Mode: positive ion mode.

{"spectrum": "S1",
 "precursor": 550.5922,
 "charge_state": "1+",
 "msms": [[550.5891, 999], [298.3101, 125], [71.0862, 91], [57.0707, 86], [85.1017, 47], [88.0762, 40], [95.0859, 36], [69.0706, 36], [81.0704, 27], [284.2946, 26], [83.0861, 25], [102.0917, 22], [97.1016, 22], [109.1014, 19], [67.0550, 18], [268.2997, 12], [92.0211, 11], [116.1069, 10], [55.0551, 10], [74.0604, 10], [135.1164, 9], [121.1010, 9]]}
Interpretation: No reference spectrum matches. No formula scored well. Low-mass fragments fit 121.1010 C9H13+, 116.1069 C6H14NO+, 109.1014 C8H13+, 102.0917 C5H12NO+, 97.1016 C7H13+, 95.0859 C7H11+, 88.0762 C4H10NO+, 85.1017 C6H13+, 83.0861 C6H11+, 81.0704 C6H9+, 74.0604 C3H8NO+, 71.0862 C5H11+, 69.0706 C5H9+. Eluted at 17.2 min.

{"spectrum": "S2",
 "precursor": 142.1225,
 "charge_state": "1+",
 "msms": [[84.0813, 999, "C5H10N+"], [142.1225, 778, "C8H16NO+ precursor"], [58.0659, 500, "C3H8N+"], [71.0610, 109], [92.0194, 77], [72.0452, 76, "C3H6NO+"], [60.0450, 65, "C2H6NO+"], [83.0858, 63, "C6H11+"], [83.0495, 51, "C5H7O+"], [100.1124, 46, "C6H14N+"], [92.0256, 23], [55.0550, 22], [100.9372, 22], [99.0808, 22], [82.0656, 21], [126.0913, 21]]}
Interpretation: Likely formula C8H15NO ([M+H]+, ion C8H16NO+). (p = 0.72). Eluted at 17.3 min.

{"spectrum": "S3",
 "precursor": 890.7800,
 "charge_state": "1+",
 "msms": [[81.0704, 999, "C6H9+"], [95.0859, 997, "C7H11+"], [67.0549, 743, "C5H7+"], [577.5187, 669, "C37H69O4+"], [261.2208, 566], [69.0706, 532, "C5H9+"], [93.0703, 520, "C7H9+"], [109.1015, 507, "C8H13+"], [599.5031, 458], [121.1012, 446, "C9H13+"], [83.0861, 417, "C6H11+"], [71.0862, 367, "C5H11+"], [573.4875, 367, "C37H65O4+"], [79.0548, 365, "C6H7+"], [107.0858, 355, "C8H11+"], [135.1167, 308, "C10H15+"], [591.4960, 299], [855.7416, 292], [97.1016, 264, "C7H13+"], [85.1017, 237, "C6H13+"], [590.4841, 229], [123.1169, 228, "C9H15+"]]}
Interpretation: Tentative composition C55H104NO7+. Eluted at 17.2 min.

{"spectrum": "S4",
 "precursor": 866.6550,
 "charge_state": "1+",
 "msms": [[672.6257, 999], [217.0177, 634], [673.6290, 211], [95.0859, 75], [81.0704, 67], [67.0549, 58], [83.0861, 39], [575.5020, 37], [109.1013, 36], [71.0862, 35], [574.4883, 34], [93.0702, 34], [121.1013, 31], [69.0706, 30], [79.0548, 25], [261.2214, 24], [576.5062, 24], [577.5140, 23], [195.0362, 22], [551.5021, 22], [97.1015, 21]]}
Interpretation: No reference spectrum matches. No formula scored well. Low-mass fragments fit 95.0859 C7H11+, 81.0704 C6H9+, 67.0549 C5H7+. Eluted at 17.1 min.

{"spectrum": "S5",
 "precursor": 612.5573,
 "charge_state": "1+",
 "msms": [[85.0653, 999, "C5H9O+"], [612.5511, 274, "C37H74NO5+ precursor"], [95.0859, 154, "C7H11+"], [81.0705, 152, "C6H9+"], [69.0705, 139, "C5H9+"], [536.5394, 137], [75.0447, 136, "C3H7O2+"], [83.0860, 112, "C6H11+"], [97.1017, 89, "C7H13+"], [109.1012, 89, "C8H13+"], [55.0550, 82, "C4H7+"], [267.2681, 79, "C18H35O+"], [57.0707, 78, "C4H9+"], [239.2366, 66, "C16H31O+"], [67.0549, 65, "C5H7+"], [71.0862, 61, "C5H11+"], [295.2985, 42], [123.1168, 40], [58.0659, 38], [111.1172, 37], [85.1018, 37], [195.0365, 26]]}
Interpretation: Tentative composition C37H74NO5+. Eluted at 17.1 min.

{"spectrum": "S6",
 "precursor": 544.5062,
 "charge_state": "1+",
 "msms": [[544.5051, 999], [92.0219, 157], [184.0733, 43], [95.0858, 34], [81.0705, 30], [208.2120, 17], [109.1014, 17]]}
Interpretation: Ion formula C34H67NNaO2+; adduct and structure open. Another ion of the same compound would help confirm this. Eluted at 17.2 min.

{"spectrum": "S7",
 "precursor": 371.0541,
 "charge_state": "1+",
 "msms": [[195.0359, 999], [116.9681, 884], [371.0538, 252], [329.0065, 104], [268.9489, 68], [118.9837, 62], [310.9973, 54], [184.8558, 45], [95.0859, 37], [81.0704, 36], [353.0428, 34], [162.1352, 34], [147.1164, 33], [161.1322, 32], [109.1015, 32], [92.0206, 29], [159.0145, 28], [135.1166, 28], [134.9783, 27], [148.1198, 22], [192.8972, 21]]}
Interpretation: Likely metal adduct ion. (p = 0.78). Eluted at 17.2 min.

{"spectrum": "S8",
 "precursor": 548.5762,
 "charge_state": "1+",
 "msms": [[548.5766, 999, "C37H74NO+ precursor"], [284.3306, 133], [57.0707, 116, "C4H9+"], [71.0862, 115, "C5H11+"], [85.1017, 73, "C6H13+"], [60.9536, 43], [69.0706, 43, "C5H9+"], [83.0861, 34, "C6H11+"], [268.2994, 31], [95.0859, 24, "C7H11+"], [352.3575, 24, "C23H46NO+"], [81.0705, 22, "C6H9+"], [366.3723, 21], [97.1016, 20, "C7H13+"], [286.3101, 18], [266.2826, 17], [67.0550, 17, "C5H7+"], [100.1123, 16, "C6H14N+"], [55.0550, 15, "C4H7+"], [60.9500, 15], [380.3862, 14], [394.4054, 13, "C26H52NO+"]]}
Interpretation: Likely formula C37H73NO ([M+H]+, ion C37H74NO+). Likely class: Fatty Acyls. (p = 0.88). Eluted at 17.3 min.
Ranked candidates for C37H73NO [M+H]+: CCCCCCCCC=CCCCCCCCC(=O)N(C)CCCCCCCCCCCCCCCCCC (in silico) 0.07 | CCCCCCCCC=CCCCCCCCC(=O)NCCCCCCCCCCCCCCCCCCC (in silico) 0.05 | other 0.88

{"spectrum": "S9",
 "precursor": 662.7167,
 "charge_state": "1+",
 "msms": [[662.7169, 999, "C45H92NO+ precursor"], [323.3303, 472], [71.0498, 140, "C4H7O+"], [95.0859, 139, "C7H11+"], [495.2648, 122], [57.0707, 114, "C4H9+"], [644.7089, 112, "C45H90N+"], [81.0704, 92, "C6H9+"], [71.0862, 78, "C5H11+"], [340.3931, 72], [69.0706, 70, "C5H9+"], [67.0548, 70, "C5H7+"], [83.0860, 64, "C6H11+"], [439.2021, 63], [109.1013, 62, "C8H13+"], [327.0780, 62], [85.1016, 60, "C6H13+"], [551.3275, 50], [383.1401, 45], [97.1017, 45, "C7H13+"], [607.3938, 42], [467.5020, 31]]}
Interpretation: Tentative composition C45H92NO+. (p = 0.51). Eluted at 17.2 min.

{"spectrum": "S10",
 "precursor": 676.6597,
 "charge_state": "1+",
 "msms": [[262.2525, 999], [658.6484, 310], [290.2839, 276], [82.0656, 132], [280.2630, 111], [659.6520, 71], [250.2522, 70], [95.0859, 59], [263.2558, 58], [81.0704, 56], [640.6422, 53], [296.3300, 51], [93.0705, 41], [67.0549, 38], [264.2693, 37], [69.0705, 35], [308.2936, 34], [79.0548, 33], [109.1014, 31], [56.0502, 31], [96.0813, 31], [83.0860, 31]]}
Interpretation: Ion formula C44H86NO3+; adduct and structure open. Eluted at 17.2 min.

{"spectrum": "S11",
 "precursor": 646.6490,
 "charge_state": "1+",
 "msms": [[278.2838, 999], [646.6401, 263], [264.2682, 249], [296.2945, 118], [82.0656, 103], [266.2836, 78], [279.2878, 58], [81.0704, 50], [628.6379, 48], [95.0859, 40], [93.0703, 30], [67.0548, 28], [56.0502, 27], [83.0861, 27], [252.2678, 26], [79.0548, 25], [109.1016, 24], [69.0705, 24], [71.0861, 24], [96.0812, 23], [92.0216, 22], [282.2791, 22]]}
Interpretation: Ion formula C43H84NO2+; adduct and structure open. Eluted at 17.3 min.

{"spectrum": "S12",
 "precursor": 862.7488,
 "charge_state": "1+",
 "msms": [[95.0860, 999, "C7H11+"], [81.0705, 882, "C6H9+"], [575.5035, 712, "C37H67O4+"], [589.4822, 683, "C37H65O5+"], [565.4829, 679, "C35H65O5+"], [67.0549, 570, "C5H7+"], [109.1015, 568, "C8H13+"], [563.4673, 456, "C35H63O5+"], [195.0361, 452], [71.0862, 445, "C5H11+"], [69.0706, 416, "C5H9+"], [577.5199, 377, "C37H69O4+"], [83.0861, 351, "C6H11+"], [116.9682, 331], [123.1169, 268, "C9H15+"], [85.1018, 232, "C6H13+"], [97.1015, 210, "C7H13+"], [93.0701, 202, "C7H9+"], [135.1170, 184, "C10H15+"], [121.1013, 159, "C9H13+"], [79.0550, 150, "C6H7+"], [590.4872, 150]]}
Interpretation: Likely formula C53H96O7 ([M+NH4]+, ion C53H100NO7+). Likely class: Glycerolipids. (p = 0.91). Eluted at 17.2 min.

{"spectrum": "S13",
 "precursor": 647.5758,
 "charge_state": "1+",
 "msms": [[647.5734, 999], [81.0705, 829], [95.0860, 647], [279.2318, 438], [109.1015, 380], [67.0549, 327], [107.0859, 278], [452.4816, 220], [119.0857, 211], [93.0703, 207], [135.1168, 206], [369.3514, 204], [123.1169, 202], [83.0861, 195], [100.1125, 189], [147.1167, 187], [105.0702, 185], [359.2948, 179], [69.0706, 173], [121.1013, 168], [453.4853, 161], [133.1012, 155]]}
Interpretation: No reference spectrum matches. No formula scored well. Low-mass fragments fit 147.1167 C11H15+, 135.1168 C10H15+, 133.1012 C10H13+, 123.1169 C9H15+, 121.1013 C9H13+, 119.0857 C9H11+, 109.1015 C8H13+, 107.0859 C8H11+, 105.0702 C8H9+, 100.1125 C6H14N+, 95.0860 C7H11+, 93.0703 C7H9+, 83.0861 C6H11+, 81.0705 C6H9+, 69.0706 C5H9+, 67.0549 C5H7+. Eluted at 17.2 min.

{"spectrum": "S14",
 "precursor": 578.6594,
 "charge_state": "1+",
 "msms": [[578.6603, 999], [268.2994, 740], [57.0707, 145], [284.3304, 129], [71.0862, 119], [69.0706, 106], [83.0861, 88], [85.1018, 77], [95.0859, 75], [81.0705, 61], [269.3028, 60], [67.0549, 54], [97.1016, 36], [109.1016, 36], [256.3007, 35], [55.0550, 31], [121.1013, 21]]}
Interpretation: Tentative composition C40H84N+. Eluted at 17.3 min.

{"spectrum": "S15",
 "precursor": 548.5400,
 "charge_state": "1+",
 "msms": [[71.0862, 999, "C5H11+"], [57.0707, 915, "C4H9+"], [85.1017, 661, "C6H13+"], [266.2839, 394, "C18H36N+"], [69.0706, 294, "C5H9+"], [268.2998, 272, "C18H38N+"], [83.0861, 262, "C6H11+"], [95.0860, 249, "C7H11+"], [81.0704, 217, "C6H9+"], [67.0550, 161, "C5H7+"], [284.2950, 155, "C18H38NO+"], [265.2523, 154, "C18H33O+"], [97.1017, 154, "C7H13+"], [109.1014, 125, "C8H13+"], [135.1167, 108, "C10H15+"], [284.3309, 104], [121.1012, 102, "C9H13+"], [55.0550, 95, "C4H7+"], [286.3102, 88, "C18H40NO+"], [100.1126, 86, "C6H14N+"], [93.0702, 85, "C7H9+"], [99.1171, 73, "C7H15+"]]}
Interpretation: Tentative composition C36H70NO2+. (p = 0.57). Eluted at 17.3 min.
Ranked candidates for C36H69NO2 [M+H]+: [[(Z)-octadec-9-enyl]amino] (Z)-octadec-9-enoate, CCCCCCCCC=CCCCCCCCCNOC(=O)CCCCCCCC=CCCCCCCCC 0.10 | [(Z)-18-aminooctadec-9-enyl] (Z)-octadec-9-enoate, CCCCCCCCC=CCCCCCCCC(=O)OCCCCCCCCC=CCCCCCCCCN 0.05 | other 0.85

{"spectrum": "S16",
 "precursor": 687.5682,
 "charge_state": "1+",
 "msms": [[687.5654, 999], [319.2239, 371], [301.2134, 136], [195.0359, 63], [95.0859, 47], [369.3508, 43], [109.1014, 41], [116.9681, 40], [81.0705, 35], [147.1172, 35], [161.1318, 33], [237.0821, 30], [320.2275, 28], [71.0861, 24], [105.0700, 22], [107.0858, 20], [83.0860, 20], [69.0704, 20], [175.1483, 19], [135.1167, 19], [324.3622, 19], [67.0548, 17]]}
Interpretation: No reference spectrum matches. No formula scored well. Low-mass fragments fit 147.1172 C11H15+, 135.1167 C10H15+, 109.1014 C8H13+, 107.0858 C8H11+, 105.0700 C8H9+, 95.0859 C7H11+, 83.0860 C6H11+, 81.0705 C6H9+, 71.0861 C5H11+, 69.0704 C5H9+. Eluted at 17.2 min.

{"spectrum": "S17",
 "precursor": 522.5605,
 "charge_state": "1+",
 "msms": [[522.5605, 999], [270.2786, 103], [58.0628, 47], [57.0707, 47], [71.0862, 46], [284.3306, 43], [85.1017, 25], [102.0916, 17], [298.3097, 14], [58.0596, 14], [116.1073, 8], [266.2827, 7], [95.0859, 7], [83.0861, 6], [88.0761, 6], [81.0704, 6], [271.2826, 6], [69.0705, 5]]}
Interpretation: Likely formula C35H71NO ([M+H]+, ion C35H72NO+). Eluted at 17.3 min.

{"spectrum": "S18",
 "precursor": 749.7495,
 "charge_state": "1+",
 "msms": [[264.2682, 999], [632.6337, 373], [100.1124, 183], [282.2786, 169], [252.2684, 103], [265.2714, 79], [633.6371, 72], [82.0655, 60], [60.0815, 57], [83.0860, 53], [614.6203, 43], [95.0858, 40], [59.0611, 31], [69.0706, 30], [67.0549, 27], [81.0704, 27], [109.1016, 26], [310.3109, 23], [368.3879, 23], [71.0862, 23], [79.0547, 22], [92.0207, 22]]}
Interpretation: Tentative composition C48H97N2O3+. Eluted at 17.1 min.

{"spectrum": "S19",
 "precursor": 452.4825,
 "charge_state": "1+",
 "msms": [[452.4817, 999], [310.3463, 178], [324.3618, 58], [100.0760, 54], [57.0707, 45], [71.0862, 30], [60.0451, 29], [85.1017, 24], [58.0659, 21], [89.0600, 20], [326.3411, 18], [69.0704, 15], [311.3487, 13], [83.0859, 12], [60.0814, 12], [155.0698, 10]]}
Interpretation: Tentative composition C30H62NO+. Eluted at 17.1 min.

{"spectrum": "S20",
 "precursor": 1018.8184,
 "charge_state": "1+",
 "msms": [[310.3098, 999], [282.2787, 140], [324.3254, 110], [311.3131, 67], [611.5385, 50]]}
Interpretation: Tentative composition C61H113NO8P+. Eluted at 17.2 min.

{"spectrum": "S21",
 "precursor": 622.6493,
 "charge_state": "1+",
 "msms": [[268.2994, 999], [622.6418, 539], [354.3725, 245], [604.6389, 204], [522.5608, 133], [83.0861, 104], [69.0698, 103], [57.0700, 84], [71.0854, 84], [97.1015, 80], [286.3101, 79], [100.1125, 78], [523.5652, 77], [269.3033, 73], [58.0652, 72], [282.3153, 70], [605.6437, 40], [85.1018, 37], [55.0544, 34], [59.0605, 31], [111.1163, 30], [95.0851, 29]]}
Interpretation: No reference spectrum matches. No formula scored well. Low-mass fragments fit 100.1125 C6H14N+, 97.1015 C7H13+, 83.0861 C6H11+, 71.0854 C5H11+, 69.0698 C5H9+, 58.0652 C3H8N+, 57.0700 C4H9+. Eluted at 17.3 min.

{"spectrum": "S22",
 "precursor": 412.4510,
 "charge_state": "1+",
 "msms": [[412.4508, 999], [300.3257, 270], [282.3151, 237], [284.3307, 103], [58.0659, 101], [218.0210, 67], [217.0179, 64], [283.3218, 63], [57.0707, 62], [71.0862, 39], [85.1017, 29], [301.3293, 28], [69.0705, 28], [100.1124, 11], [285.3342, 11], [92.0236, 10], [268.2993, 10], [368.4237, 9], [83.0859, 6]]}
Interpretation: Likely formula C27H58NO ([M]+, ion C27H58NO+). Eluted at 17.3 min.

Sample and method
Organism or sample type: Homo sapiens
MS platform: Q-Exactive MS
Study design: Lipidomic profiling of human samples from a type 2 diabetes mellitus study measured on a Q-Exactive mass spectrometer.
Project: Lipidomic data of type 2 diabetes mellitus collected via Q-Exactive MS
